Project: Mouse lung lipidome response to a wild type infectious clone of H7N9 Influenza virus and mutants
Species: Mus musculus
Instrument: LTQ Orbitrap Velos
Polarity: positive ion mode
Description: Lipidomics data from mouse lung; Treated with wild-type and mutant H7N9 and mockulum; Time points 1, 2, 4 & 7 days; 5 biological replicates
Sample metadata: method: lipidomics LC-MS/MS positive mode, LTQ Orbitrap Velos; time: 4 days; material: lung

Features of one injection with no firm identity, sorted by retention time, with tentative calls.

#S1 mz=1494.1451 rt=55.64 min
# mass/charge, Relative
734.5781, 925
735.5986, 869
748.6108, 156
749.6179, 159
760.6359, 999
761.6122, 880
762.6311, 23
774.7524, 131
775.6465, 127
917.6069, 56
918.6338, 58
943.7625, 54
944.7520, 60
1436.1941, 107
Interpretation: Tentative composition C80H164N2NaO16P2+. This ion alone may not settle the call. Some main peaks are unassigned, so the spectrum may be mixed.

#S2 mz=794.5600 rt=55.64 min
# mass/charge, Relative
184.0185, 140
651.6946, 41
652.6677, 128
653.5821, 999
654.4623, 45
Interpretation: Tentative composition C45H79NO8P+. The selected precursor is its M+2 isotope peak. Estimated probability 0.64.

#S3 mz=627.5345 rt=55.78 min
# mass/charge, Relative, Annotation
91.0545, 274, C7H7+
93.0701, 182, C7H9+
95.0858, 471, C7H11+
97.0651, 51, C6H9O+
97.1014, 161, C7H13+
105.0701, 246, C8H9+
107.0858, 109, C8H11+
109.1014, 274, C8H13+
111.1170, 81, C8H15+
117.0701, 106, C9H9+
119.0857, 332, C9H11+
121.1014, 142, C9H13+
123.0806, 34, 
123.1170, 139, C9H15+
129.0701, 54, C10H9+
131.0857, 119, C10H11+
133.1013, 250, C10H13+
135.1171, 62, C10H15+
137.1327, 61, C10H17+
143.0857, 51, C11H11+
145.1014, 72, C11H13+
147.1170, 110, C11H15+
149.1328, 29, 
157.1013, 65, C12H13+
159.1170, 39, 
161.1325, 65, C12H17+
171.1170, 70, C13H15+
175.1482, 57, C13H19+
185.1326, 43, C14H17+
203.1795, 219, C15H23+
267.2686, 50, C18H35O+
269.2267, 44, C20H29+
339.2907, 31, 
341.3055, 999, C21H41O3+
395.3159, 112, C24H43O4+
627.5347, 220, C41H71O4+ precursor
Interpretation: Tentative composition C41H71O4+.

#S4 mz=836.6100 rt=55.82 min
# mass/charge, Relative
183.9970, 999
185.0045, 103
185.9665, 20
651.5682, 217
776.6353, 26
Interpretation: Tentative composition C44H86NO13+. This scan alone may not settle the call. Some main peaks are unassigned, so the spectrum may be mixed.

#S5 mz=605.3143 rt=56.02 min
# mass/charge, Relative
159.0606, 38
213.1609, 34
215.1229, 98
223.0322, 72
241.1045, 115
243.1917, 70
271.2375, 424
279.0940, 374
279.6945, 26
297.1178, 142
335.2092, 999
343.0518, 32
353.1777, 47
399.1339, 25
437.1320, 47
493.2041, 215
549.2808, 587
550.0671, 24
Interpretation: Composition C33H51O6P2+; not identified further. This scan alone may not settle the call.

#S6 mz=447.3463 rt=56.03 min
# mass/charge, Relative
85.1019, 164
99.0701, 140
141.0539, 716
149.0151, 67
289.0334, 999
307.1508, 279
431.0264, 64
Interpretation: Tentative composition C28H47O4+. This scan alone may not settle the call. Some main peaks are unassigned, so the spectrum may be mixed.

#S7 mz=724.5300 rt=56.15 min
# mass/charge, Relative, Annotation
361.2832, 316, 
364.2490, 999, C21H34NO4+
364.8892, 57, 
600.5289, 63, 
706.5781, 163, 
Interpretation: Composition C41H75NO7P+; not identified further. Class: Glycerophospholipids. This scan alone may not settle the call. Estimated probability 0.98.

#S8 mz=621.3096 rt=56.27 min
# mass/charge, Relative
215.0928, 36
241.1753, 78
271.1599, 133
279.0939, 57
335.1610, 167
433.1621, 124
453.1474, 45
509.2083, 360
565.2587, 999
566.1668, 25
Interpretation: Composition C33H51O7P2+; not identified further. This scan alone may not settle the call.

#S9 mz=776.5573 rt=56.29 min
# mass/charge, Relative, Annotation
184.0107, 175, 
364.2429, 82, 
385.2666, 104, 
387.2822, 326, 
388.2529, 50, 
390.2561, 999, 
391.1891, 45, C18H32O7P+
392.2720, 302, 
413.2875, 44, 
416.2567, 92, C21H39NO5P+
635.5687, 100, 
651.5453, 23, 
716.5546, 63, 
717.5574, 43, C44H78O5P+ loss of CHNO2
732.5613, 24, 
758.5681, 326, 
Interpretation: Tentative composition C45H79NO7P+. Class: Glycerophospholipids. Estimated probability 0.59.

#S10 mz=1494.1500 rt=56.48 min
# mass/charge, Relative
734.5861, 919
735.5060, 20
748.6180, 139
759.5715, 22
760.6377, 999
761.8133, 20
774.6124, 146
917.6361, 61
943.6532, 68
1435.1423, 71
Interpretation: Tentative composition C80H164N2NaO16P2+. This ion alone may not settle the call. Some main peaks are unassigned, so the spectrum may be mixed.

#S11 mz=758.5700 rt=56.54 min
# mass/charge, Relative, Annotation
184.0007, 999, C3H7NO6P+
281.0232, 27, 
503.1648, 30, 
574.5202, 36, 
575.5670, 52, 
577.6465, 22, 
617.5830, 31, 
697.5220, 24, 
698.5139, 251, C39H73NO7P+ loss of C3H8O
699.5355, 413, C40H76O7P+ loss of C2H5NO
740.6737, 25, 
Interpretation: Likely the lipid PC 34:2 (C42H80NO8P, [M+H]+). Estimated probability 0.76.

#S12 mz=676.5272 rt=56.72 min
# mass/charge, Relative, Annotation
313.2690, 228, 
364.2240, 999, C17H35NO5P+
364.8640, 49, 
658.5511, 129, 
Interpretation: Likely formula C37H74NO7P ([M+H]+, ion C37H75NO7P+). Class: Glycerophospholipids. This scan alone may not settle the call. Estimated probability 0.93.

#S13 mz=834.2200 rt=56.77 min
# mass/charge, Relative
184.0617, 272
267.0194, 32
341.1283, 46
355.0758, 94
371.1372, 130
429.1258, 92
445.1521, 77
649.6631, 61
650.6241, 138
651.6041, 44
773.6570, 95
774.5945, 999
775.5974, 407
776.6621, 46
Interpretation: Likely siloxane background ion. This scan alone may not settle the call. Estimated probability 0.93.

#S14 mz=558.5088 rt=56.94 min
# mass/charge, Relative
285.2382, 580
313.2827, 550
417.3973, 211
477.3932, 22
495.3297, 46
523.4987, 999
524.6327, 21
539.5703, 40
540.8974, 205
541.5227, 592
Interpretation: Tentative composition C33H68NO5+.

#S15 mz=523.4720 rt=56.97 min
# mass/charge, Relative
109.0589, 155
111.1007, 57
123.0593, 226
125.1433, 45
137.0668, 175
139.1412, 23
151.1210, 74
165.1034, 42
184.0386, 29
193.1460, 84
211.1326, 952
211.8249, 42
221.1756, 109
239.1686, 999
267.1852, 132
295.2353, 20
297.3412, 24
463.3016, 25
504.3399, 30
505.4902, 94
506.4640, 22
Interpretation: Composition C33H63O4+; not identified further. This scan alone may not settle the call.

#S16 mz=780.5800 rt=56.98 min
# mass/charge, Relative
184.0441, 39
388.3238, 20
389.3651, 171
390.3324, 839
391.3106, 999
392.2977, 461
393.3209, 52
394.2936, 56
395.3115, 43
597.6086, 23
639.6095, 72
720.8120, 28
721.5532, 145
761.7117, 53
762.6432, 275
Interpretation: Tentative composition C45H81NO7P+. The selected precursor is its M+2 isotope peak.
